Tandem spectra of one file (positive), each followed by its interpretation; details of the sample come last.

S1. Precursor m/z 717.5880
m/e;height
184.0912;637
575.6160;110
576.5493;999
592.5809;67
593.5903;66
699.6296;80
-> Likely the lipid SM 35:1;O2 (C40H81N2O6P, [M+H]+). A better scan would help confirm this. Confidence 0.79. Eluted at 19.4 min.

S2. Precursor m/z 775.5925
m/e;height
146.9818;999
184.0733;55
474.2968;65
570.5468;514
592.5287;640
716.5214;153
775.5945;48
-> Ion formula probably C42H84N2O8P+. A better scan would help confirm this. Confidence 0.70. Eluted at 19.5 min.
Peak assignments: 184.0733: C5H15NO4P+ | 474.2968: C24H45NO6P+ | 570.5468: C35H72NO4+ | 592.5287: C37H70NO4+ | 716.5214: C39H75NO8P+ loss of C3H9N | 775.5945: C42H84N2O8P+ precursor

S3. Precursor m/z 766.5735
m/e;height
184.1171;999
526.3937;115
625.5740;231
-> Ion formula probably C44H81NO7P+. Some main peaks are unassigned, so the spectrum may be mixed. Eluted at 19.7 min.

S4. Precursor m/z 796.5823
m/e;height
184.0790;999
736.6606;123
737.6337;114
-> Composition C45H83NO8P+; not identified further. A better scan would help confirm this. Some main peaks are unassigned, so the spectrum may be mixed. Eluted at 19.7 min.

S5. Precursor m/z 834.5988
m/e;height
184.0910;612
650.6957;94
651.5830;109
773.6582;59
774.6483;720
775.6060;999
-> Ion formula probably C48H85NO8P+. Some main peaks are unassigned, so the spectrum may be mixed. Eluted at 19.8 min.

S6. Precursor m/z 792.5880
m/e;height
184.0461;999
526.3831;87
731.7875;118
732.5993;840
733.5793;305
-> Ion formula probably C46H83NO7P+. A better scan would help confirm this. Eluted at 19.9 min.

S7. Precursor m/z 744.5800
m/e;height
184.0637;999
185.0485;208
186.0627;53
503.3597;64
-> Ion formula probably C42H81NO7P+. The selected precursor is its M+2 isotope peak. Confidence 0.61. Eluted at 20.0 min.

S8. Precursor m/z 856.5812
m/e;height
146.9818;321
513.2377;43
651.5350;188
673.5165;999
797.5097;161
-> Tentatively the lipid PC 40:6 (C48H84NO8P, [M+Na]+). Confidence 0.61. Eluted at 20.3 min.
Peak assignments: 146.9818: C2H5NaO4P+ | 513.2377: C27H39NaO6P+ | 651.5350: C43H71O4+ | 797.5097: C45H75NaO8P+ loss of C3H9N

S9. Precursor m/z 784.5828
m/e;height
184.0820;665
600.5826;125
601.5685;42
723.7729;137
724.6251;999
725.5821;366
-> Ion formula probably C44H83NO8P+. A better scan would help confirm this. Eluted at 20.3 min.

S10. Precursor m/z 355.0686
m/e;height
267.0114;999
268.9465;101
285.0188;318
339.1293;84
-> Reads as siloxane background ion. A better scan would help confirm this. Confidence 0.93. Eluted at 20.5 min.

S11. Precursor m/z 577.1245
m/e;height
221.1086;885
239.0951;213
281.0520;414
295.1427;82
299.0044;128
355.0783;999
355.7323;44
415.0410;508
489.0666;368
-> Reads as siloxane background ion. A better scan would help confirm this. Confidence 0.93. Eluted at 20.5 min.

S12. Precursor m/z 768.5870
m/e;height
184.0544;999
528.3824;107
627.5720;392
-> Ion formula probably C44H83NO7P+. Some main peaks are unassigned, so the spectrum may be mixed. Eluted at 20.5 min.

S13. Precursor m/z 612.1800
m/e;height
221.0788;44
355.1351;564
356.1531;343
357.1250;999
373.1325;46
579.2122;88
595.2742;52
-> Reads as siloxane background ion. A better scan would help confirm this. Confidence 0.93. Eluted at 20.6 min.

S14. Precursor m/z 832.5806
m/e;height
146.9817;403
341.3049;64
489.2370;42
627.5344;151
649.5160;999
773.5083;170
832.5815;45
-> Tentatively the lipid PC 38:4 (C46H84NO8P, [M+Na]+). Confidence 0.50. Eluted at 20.7 min.
Peak assignments: 146.9817: C2H5NaO4P+ | 341.3049: C21H41O3+ | 489.2370: C25H39NaO6P+ | 773.5083: C43H75NaO8P+ loss of C3H9N | 832.5815: C46H84NNaO8P+ precursor

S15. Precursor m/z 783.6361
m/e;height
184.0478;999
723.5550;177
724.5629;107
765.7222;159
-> Ion formula probably C45H88N2O6P+. A better scan would help confirm this. Eluted at 20.8 min.

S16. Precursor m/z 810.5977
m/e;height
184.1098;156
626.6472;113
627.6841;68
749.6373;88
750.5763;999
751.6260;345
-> Likely formula C46H84NO8P ([M+H]+, ion C46H85NO8P+). Class: Glycerophospholipids. Confidence 0.72. Eluted at 20.9 min.
Peak assignments: 184.1098: C6H19NO3P+ | 750.5763: C44H81NO6P+ loss of C2H4O2

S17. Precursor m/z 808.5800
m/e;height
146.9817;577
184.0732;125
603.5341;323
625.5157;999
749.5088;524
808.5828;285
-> Ion formula probably C44H84NNaO8P+. Class: Glycerophospholipids. Confidence 0.64. Eluted at 21.1 min.
Peak assignments: 146.9817: C2H5NaO4P+ | 749.5088: C41H75NaO8P+ loss of C3H9N | 808.5828: C44H84NNaO8P+ precursor

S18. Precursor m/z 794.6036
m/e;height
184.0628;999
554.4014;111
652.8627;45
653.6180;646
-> Ion formula probably C46H85NO7P+. A better scan would help confirm this. Some main peaks are unassigned, so the spectrum may be mixed. Eluted at 21.1 min.

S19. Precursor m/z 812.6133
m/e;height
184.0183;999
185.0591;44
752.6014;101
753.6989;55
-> Composition C46H87NO8P+; not identified further. A better scan would help confirm this. Some main peaks are unassigned, so the spectrum may be mixed. Eluted at 21.1 min.

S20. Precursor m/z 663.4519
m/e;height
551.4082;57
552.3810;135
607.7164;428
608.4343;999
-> Likely Tris(2,4-di-tert-butylphenyl)phosphate, CC(C)(C)c1ccc(OP(=O)(Oc2ccc(C(C)(C)C)cc2C(C)(C)C)Oc2ccc(C(C)(C)C)cc2C(C)(C)C)c(C(C)(C)C)c1 (C42H63O4P, [M+H]+). Class: Organic phosphoric acids and derivatives. A better scan would help confirm this. Confidence 0.77. Eluted at 21.2 min.
Ranked candidates for C42H63O4P [M+H]+: 77% Tris(2,4-di-tert-butylphenyl)phosphate, CC(C)(C)c1ccc(OP(=O)(Oc2ccc(C(C)(C)C)cc2C(C)(C)C)Oc2ccc(C(C)(C)C)cc2C(C)(C)C)c(C(C)(C)C)c1 | 23% something else
Peak assignments: 608.4343: C39H61O3P+•

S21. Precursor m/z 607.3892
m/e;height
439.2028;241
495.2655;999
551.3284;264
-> Likely formula C38H55O4P ([M+H]+, ion C38H56O4P+). Class: Organic phosphoric acids and derivatives. Confidence 0.88. Eluted at 21.2 min.
Ranked candidates for C38H55O4P [M+H]+: 16% CC(C)(C)c1ccc(OP(=O)(Oc2ccc(C(C)(C)C)cc2C(C)(C)C)Oc2ccc(C(C)(C)C)cc2C(C)(C)C)cc1 (in silico) | 4% (2-tert-butylphenyl) bis(2,4-ditert-butylphenyl) phosphate, CC(C)(C)c1ccc(OP(=O)(Oc2ccccc2C(C)(C)C)Oc2ccc(C(C)(C)C)cc2C(C)(C)C)c(C(C)(C)C)c1 | 80% something else
Peak assignments: 439.2028: C26H32O4P+ | 495.2655: C30H40O4P+ | 551.3284: C34H48O4P+ loss of C4H8

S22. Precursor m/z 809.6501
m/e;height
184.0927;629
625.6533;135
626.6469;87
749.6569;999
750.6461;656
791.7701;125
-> Ion formula probably C47H90N2O6P+. A better scan would help confirm this. Eluted at 21.2 min.

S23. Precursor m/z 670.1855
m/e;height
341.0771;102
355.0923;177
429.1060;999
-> Reads as siloxane background ion. A better scan would help confirm this. Confidence 0.93. Eluted at 21.2 min.

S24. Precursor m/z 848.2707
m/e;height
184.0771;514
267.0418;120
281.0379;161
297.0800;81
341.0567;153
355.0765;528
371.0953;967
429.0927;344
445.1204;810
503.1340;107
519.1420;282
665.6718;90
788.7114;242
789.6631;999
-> Reads as siloxane background ion. A better scan would help confirm this. Confidence 0.93. Eluted at 21.3 min.

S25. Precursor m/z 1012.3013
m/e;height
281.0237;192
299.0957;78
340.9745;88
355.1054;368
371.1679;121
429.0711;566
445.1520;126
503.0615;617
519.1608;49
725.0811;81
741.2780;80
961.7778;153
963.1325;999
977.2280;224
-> Reads as siloxane background ion. A better scan would help confirm this. Confidence 0.93. Eluted at 21.6 min.

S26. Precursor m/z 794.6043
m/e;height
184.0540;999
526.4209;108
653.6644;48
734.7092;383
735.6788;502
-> Ion formula probably C46H85NO7P+. A better scan would help confirm this. Eluted at 21.6 min.

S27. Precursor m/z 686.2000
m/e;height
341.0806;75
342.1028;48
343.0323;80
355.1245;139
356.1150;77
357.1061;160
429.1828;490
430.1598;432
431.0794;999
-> Reads as siloxane background ion. A better scan would help confirm this. Confidence 0.93. Eluted at 21.7 min.

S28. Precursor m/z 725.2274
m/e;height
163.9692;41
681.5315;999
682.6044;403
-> Ion formula probably C33H41O18+. A better scan would help confirm this. Some main peaks are unassigned, so the spectrum may be mixed. Eluted at 21.7 min.

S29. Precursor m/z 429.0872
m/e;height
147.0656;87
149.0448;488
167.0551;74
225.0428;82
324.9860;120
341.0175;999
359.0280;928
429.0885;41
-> Reads as siloxane background ion. Confidence 0.95. Eluted at 21.8 min.

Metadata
MS platform: LTQ Velos ETD
Study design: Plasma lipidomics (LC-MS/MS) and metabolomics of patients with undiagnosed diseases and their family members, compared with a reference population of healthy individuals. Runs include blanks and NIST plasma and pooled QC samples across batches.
Method: LC-MS/MS lipidomics, positive mode
Run type: pooled QC
Project: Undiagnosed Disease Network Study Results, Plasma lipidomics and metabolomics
